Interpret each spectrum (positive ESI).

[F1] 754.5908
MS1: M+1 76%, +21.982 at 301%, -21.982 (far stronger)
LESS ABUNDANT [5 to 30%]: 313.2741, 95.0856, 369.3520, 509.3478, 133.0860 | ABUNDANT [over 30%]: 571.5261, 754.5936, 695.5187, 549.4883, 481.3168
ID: Probably SM 36:1;O2, C41H83N2O6P, as [M+Na]+. The selected precursor is its M+1 isotope peak. (p = 0.89). RT = 7.5 min CE 35.

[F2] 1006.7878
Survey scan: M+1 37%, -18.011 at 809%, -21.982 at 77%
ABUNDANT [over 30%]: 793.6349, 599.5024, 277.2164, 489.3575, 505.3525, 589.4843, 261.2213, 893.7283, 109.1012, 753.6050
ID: Small ions: 109.1012 C8H13+. RT = 7.7 min CE 35.

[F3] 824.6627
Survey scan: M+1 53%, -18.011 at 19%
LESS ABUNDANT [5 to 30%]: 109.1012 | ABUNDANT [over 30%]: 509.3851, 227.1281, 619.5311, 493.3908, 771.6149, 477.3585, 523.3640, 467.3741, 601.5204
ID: Best ion formula, uncertain: C48H90NO9+. RT = 7.5 min CE 35.
Annotated peaks: m/z 109.1012 C8H13+; m/z 227.1281 C12H19O4+; m/z 467.3741 C28H51O5+; m/z 477.3585 C29H49O5+; m/z 493.3908 C30H53O5+; m/z 509.3851 C30H53O6+; m/z 523.3640 C30H51O7+; m/z 601.5204 C39H69O4+; m/z 619.5311 C39H71O5+; m/z 771.6149 C48H83O7+ (loss of 2 H2O + NH3)

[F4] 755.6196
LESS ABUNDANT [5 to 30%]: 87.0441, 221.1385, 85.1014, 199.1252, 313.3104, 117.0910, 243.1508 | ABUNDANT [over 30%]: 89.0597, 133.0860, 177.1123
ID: Small ions: 117.0910 C6H13O2+, 89.0597 C4H9O2+, 87.0441 C4H7O2+, 85.1014 C6H13+. Commonly read as 89.0597 (polyethylene glycol unit), though other structures fit. RT = 7.6 min CE 35.

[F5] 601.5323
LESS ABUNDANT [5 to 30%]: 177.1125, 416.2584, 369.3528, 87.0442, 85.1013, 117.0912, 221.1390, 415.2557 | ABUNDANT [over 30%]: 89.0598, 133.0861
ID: Small ions: 117.0912 C6H13O2+, 89.0598 C4H9O2+, 87.0442 C4H7O2+, 85.1013 C6H13+. Commonly read as 89.0598 (polyethylene glycol unit), though other structures fit. The spectrum may be mixed. RT = 7.5 min CE 35.

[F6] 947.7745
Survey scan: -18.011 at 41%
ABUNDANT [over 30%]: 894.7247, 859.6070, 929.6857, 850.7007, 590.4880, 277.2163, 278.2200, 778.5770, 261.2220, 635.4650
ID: Best ion formula, uncertain: C57H104NO9+. The selected precursor is its M+1 isotope peak. RT = 7.7 min CE 35.

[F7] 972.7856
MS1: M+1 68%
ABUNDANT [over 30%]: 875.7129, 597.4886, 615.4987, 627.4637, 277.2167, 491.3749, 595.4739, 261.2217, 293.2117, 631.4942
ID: Unknown. RT = 7.5 min CE 35.

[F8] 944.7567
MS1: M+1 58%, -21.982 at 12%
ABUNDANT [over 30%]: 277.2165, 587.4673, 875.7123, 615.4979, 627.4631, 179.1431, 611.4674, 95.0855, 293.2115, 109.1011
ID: Likely formula C57H98O9 ([M+NH4]+, ion C57H102NO9+). (p = 0.87). RT = 7.6 min CE 35.
Annotated peaks: m/z 95.0855 C7H11+; m/z 109.1011 C8H13+; m/z 179.1431 C12H19O+; m/z 277.2165 C18H29O2+; m/z 293.2115 C18H29O3+; m/z 587.4673 C37H63O5+; m/z 611.4674 C39H63O5+; m/z 615.4979 C39H67O5+; m/z 627.4631 C39H63O6+

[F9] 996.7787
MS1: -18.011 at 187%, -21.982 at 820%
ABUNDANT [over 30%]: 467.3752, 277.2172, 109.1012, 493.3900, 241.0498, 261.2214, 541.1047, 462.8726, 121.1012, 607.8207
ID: Small ions: 121.1012 C9H13+, 109.1012 C8H13+. RT = 7.6 min CE 35.

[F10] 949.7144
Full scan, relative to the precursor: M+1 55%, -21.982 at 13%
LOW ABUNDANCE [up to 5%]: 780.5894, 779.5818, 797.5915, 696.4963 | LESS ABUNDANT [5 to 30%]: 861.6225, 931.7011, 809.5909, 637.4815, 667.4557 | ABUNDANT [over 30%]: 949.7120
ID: Best ion formula, uncertain: C57H98NaO9+. RT = 7.7 min CE 35.
Annotated peaks: m/z 861.6225 C52H86NaO8+ (loss of C5H12O); m/z 931.7011 C57H96NaO8+ (loss of H2O); m/z 949.7120 C57H98NaO9+ (precursor)

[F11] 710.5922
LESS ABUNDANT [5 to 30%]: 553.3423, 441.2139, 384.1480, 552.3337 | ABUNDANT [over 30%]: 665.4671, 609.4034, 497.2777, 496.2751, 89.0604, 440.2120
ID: Best ion formula, uncertain: C42H80NO7+. This scan alone may not settle the call. Some main peaks are unassigned, so the spectrum may be mixed. The spectrum may be mixed. RT = 7.7 min CE 35.

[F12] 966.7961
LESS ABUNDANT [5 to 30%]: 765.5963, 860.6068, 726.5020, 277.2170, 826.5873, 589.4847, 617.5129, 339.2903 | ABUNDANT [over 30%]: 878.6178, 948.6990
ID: No annotation. The spectrum may be mixed. RT = 7.5 min CE 35.

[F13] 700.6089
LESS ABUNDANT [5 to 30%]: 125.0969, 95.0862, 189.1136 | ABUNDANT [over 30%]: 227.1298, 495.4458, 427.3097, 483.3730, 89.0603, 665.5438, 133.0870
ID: Best ion formula, uncertain: C41H82NO7+. The spectrum may be mixed. RT = 7.6 min CE 35.

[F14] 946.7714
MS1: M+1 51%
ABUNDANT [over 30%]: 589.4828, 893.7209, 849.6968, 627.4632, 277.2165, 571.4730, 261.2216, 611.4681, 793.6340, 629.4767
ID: Best ion formula, uncertain: C57H104NO9+. This scan alone may not settle the call. (p = 0.70). RT = 7.5 min CE 35.
Annotated peaks: m/z 261.2216 C18H29O+; m/z 277.2165 C18H29O2+; m/z 571.4730 C37H63O4+; m/z 589.4828 C37H65O5+; m/z 629.4767 C39H65O6+; m/z 849.6968 C55H93O6+ (loss of C2H11NO3); m/z 893.7209 C57H97O7+ (loss of 2 H2O + NH3)

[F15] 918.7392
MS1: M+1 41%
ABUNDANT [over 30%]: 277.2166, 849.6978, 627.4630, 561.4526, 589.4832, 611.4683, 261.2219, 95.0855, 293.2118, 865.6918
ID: Best ion formula, uncertain: C55H100NO9+. RT = 7.5 min CE 35.
Annotated peaks: m/z 95.0855 C7H11+; m/z 261.2219 C18H29O+; m/z 277.2166 C18H29O2+; m/z 293.2118 C18H29O3+; m/z 561.4526 C35H61O5+; m/z 589.4832 C37H65O5+; m/z 865.6918 C55H93O7+ (loss of 2 H2O + NH3)

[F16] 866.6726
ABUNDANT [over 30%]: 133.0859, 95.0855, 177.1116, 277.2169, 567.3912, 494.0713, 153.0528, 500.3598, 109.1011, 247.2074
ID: Small ions: 109.1011 C8H13+, 95.0855 C7H11+. The spectrum may be mixed. RT = 7.6 min CE 35.

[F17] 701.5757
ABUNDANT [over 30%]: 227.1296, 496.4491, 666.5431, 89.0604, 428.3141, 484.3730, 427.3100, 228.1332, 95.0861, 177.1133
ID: Small ions: 95.0861 C7H11+. RT = 7.6 min CE 35.

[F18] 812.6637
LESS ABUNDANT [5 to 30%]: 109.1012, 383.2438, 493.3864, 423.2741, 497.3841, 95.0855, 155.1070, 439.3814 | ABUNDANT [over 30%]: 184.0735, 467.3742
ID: Small ions: 155.1070 C9H15O2+, 109.1012 C8H13+, 95.0855 C7H11+. The spectrum may be mixed. RT = 7.6 min CE 35.

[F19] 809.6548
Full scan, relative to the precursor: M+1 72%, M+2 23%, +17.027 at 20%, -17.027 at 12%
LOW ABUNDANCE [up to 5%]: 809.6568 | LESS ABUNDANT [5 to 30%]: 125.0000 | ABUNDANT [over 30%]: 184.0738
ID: Likely formula C47H89N2O6P ([M+H]+, ion C47H90N2O6P+). (p = 0.83). RT = 7.6 min CE 35.
Annotated peaks: m/z 125.0000 C2H6O4P+; m/z 184.0738 C5H15NO4P+; m/z 809.6568 C47H90N2O6P+ (precursor)

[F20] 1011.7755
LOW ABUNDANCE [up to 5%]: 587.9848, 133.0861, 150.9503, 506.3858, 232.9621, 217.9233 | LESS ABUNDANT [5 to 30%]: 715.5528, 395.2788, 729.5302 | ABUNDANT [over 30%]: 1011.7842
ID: Not annotated. RT = 7.6 min CE 35.

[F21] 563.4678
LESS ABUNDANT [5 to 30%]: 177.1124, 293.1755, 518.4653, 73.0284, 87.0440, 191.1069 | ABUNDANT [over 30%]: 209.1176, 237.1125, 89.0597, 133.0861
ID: Likely formula C35H62O5 ([M+H]+, ion C35H63O5+). This scan alone may not settle the call. (p = 0.90) The spectrum may be mixed. RT = 7.5 min CE 35.
Annotated peaks: m/z 73.0284 C3H5O2+; m/z 87.0440 C4H7O2+; m/z 191.1069 C12H15O2+; m/z 209.1176 C12H17O3+; m/z 237.1125 C13H17O4+; m/z 293.1755 C17H25O4+

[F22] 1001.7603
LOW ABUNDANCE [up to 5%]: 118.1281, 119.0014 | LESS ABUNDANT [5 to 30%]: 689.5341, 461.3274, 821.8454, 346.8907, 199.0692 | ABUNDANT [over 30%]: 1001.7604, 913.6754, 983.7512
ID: Best ion formula, uncertain: C65H102NaO6+. This ion alone may not settle the call. RT = 7.5 min CE 35.

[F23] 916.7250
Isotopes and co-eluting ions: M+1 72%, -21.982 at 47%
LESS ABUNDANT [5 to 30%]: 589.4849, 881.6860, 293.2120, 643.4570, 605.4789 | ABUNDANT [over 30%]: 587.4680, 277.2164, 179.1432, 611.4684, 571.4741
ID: Best ion formula, uncertain: C55H98NO9+. RT = 7.5 min CE 35.
Annotated peaks: m/z 179.1432 C12H19O+; m/z 277.2164 C18H29O2+; m/z 293.2120 C18H29O3+; m/z 571.4741 C37H63O4+; m/z 587.4680 C37H63O5+; m/z 589.4849 C37H65O5+; m/z 605.4789 C37H65O6+; m/z 611.4684 C39H63O5+; m/z 643.4570 C39H63O7+; m/z 881.6860 C55H93O8+ (loss of H2O + NH3)

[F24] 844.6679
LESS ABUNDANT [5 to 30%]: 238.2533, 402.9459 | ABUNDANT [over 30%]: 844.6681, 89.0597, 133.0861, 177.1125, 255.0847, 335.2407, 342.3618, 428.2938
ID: Small ions: 89.0597 C4H9O2+. Commonly read as 89.0597 (polyethylene glycol unit), though other structures fit. RT = 7.7 min CE 35.

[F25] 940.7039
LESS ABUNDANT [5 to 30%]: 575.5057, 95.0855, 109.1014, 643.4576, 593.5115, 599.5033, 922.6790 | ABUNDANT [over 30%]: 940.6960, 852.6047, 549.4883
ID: Small ions: 109.1014 C8H13+, 95.0855 C7H11+. RT = 7.6 min CE 35.

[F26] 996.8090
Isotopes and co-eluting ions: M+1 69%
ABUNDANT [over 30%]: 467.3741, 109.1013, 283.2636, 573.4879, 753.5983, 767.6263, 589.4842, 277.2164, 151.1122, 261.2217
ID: Small ions: 151.1122 C10H15O+, 109.1013 C8H13+. RT = 7.4 min CE 35.

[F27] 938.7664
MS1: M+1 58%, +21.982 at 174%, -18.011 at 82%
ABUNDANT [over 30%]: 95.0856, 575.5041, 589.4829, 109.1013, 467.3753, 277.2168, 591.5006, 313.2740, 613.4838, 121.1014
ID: Small ions: 121.1014 C9H13+, 109.1013 C8H13+, 95.0856 C7H11+. RT = 7.6 min CE 35.

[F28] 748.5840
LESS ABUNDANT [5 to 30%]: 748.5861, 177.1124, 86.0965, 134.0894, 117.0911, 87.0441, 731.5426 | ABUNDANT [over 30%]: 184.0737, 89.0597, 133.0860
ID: [M+H]+ of PC 33:0, C41H82NO8P. This scan alone may not settle the call. (p = 0.91) The spectrum may be mixed. RT = 7.7 min CE 35.
Annotated peaks: m/z 86.0965 C5H12N+; m/z 87.0441 C4H7O2+; m/z 117.0911 C6H13O2+; m/z 184.0737 C5H15NO4P+; m/z 748.5861 C41H83NO8P+ (precursor)

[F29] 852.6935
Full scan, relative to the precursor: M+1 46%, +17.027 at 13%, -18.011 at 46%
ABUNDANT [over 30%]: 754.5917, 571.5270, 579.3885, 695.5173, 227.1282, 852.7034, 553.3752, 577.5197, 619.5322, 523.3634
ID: Unassigned. RT = 7.4 min CE 35.

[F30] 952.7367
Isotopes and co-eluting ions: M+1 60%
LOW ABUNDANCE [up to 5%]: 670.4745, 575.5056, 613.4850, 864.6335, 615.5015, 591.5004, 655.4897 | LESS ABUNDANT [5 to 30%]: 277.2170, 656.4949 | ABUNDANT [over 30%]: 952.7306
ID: No confident match or formula. RT = 7.6 min CE 35.

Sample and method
Species: Homo sapiens
Acquired on: Obitrap ID-X Tribrid
Run details: decomposition stage: Fresh; clinical group: deceased body donor; method: reversed-phase C18, positive ESI, lipidomics; time: 2-10 days (fresh, pre-placement); material: tibial bone
Project: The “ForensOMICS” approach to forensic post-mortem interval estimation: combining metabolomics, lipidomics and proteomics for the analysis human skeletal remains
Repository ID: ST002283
